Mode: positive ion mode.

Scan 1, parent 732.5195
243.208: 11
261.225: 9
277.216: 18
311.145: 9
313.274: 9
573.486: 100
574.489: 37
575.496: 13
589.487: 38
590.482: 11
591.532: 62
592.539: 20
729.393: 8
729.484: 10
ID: Ion formula probably C39H75NO9P+. This scan alone may not settle the call. tR 9.1 min.

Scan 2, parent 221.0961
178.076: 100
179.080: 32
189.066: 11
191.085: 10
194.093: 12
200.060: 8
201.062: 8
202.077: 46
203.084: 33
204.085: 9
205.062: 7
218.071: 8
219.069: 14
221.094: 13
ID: C16H13O+; most likely C16H12O as [M+H]+. No structure assigned. Some main peaks are unassigned, so the spectrum may be mixed. tR 7.4 min.

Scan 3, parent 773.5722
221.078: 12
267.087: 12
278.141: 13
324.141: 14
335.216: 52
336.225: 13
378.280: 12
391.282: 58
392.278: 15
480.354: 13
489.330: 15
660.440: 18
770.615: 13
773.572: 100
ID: No confident match or formula. tR 11.0 min.

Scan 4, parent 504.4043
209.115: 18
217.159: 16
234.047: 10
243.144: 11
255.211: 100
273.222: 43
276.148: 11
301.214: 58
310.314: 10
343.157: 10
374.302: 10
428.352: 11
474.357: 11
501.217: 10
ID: Ion formula probably C31H54NO4+. tR 9.7 min.

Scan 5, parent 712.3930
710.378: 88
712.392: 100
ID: Tentative formulas, best first: C33H62NO13S+, score 0.58. tR 10.4 min.

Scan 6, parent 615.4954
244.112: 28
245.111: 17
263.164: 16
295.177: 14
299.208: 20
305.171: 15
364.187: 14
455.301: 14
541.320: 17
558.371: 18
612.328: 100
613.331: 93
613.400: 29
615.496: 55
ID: Ion formula probably C39H67O5+. This scan alone may not settle the call. Some main peaks are unassigned, so the spectrum may be mixed. tR 9.2 min.

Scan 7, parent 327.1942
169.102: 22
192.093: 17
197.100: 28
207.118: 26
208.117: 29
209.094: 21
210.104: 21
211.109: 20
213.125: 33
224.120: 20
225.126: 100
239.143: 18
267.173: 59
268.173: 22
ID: Ion formula probably C21H27O3+. tR 6.9 min.

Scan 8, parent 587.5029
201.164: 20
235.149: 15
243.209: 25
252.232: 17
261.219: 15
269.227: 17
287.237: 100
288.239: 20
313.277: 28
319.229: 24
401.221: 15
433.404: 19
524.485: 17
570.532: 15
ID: Composition C38H67O4+; not identified further. tR 10.3 min.

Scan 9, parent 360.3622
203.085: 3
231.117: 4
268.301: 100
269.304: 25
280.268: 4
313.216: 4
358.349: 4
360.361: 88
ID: [M]+ of C25H46N; a weak lead is Cetalkonium, CCCCCCCCCCCCCCCC[N+](C)(C)Cc1ccccc1 or something close to it. Likely class: Benzene and substituted derivatives. tR 7.9 min.
Structure candidates for C25H46N [M]+, most likely first: Cetalkonium, CCCCCCCCCCCCCCCC[N+](C)(C)Cc1ccccc1 56%; something else 44%

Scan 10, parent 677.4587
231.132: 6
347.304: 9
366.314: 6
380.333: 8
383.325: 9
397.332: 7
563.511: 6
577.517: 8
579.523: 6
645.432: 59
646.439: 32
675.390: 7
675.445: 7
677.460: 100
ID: Ion formula probably C37H66NaO9+. tR 8.9 min.

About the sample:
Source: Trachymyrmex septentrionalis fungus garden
MS platform: maXis
Study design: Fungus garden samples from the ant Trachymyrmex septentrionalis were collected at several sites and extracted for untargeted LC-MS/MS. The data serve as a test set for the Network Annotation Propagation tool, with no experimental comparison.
Extract: dichloromethane/methanol
Method: C18 reversed phase, ESI, maXis Q-TOF
Material: fungus garden
Dataset: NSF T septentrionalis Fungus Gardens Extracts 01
